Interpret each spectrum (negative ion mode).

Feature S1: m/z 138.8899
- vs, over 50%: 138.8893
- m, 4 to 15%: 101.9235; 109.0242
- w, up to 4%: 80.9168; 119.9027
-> Likely inorganic or metal-containing ion. Observed at 6.7 min. Collision energy 40.

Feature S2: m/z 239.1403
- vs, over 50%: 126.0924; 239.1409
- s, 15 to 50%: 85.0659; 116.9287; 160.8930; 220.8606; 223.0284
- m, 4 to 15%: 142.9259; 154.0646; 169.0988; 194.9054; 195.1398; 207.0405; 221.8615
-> Tentative composition C12H19N2O3-. The spectrum may be mixed. Observed at 6.7 min. Collision energy 40.

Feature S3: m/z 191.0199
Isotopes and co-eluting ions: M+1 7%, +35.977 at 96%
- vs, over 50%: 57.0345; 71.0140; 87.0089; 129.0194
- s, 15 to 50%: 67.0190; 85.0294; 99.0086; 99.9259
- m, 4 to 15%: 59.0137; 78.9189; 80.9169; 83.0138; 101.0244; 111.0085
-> Tentatively Citric acid, O=C(O)CC(O)(CC(=O)O)C(=O)O (C6H8O7, [M-H]-). Observed at 6.7 min. Collision energy 40.
Chance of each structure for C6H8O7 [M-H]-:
Citric acid, O=C(O)CC(O)(CC(=O)O)C(=O)O (0.65)
Glucaro-1,4-lactone, O=C1OC(C(O)C(=O)O)C(O)C1O (0.05)
other (0.30)

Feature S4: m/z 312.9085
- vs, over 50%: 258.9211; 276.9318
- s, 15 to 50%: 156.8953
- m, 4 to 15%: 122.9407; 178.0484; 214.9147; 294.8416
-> Probably not a sample metabolite as such: silver adduct ion, AgC8H4N3O2S-. Observed at 6.7 min. Collision energy 40.

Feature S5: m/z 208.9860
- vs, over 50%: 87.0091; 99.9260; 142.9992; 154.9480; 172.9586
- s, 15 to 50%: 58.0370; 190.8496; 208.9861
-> Tentative composition C6H6ClO6-. Another ion of the same compound would help confirm this. Some main peaks are unassigned, so the spectrum may be mixed. The spectrum may be mixed. Observed at 6.7 min. Collision energy 40.

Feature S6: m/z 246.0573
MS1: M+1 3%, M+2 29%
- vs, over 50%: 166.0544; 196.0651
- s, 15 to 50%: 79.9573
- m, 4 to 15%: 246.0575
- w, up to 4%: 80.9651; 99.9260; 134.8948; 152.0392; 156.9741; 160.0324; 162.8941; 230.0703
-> Tentative formulas, best first: C6H17NO5PS- (score 0.22, explains 71%); C7H17ClNO4S- (score 0.09, explains 71%). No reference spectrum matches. Observed at 6.7 min. Collision energy 40.

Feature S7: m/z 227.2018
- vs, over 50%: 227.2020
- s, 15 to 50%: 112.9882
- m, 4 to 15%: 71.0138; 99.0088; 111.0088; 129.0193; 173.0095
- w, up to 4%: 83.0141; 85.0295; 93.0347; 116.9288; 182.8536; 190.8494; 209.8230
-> Likely formula C14H28O2 ([M-H]-, ion C14H27O2-). The spectrum may be mixed. Observed at 6.7 min. Collision energy 40.

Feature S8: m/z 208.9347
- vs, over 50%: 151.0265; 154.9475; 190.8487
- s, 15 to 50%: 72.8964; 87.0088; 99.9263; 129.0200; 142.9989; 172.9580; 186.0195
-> Precursor loses HCl to 172.9580. No confident formula. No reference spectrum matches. Observed at 6.7 min. Collision energy 40.

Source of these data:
Mass spectrometer: Thermo Q Exactive HF-X Orbitrap
Sample metadata: method: negative ion data-dependent MS/MS; run type: pooled QC; material: Blood (serum); chromatography: HILIC; SeQuant ZIC- pHILIC (150 x 2.1mm,5um)
Data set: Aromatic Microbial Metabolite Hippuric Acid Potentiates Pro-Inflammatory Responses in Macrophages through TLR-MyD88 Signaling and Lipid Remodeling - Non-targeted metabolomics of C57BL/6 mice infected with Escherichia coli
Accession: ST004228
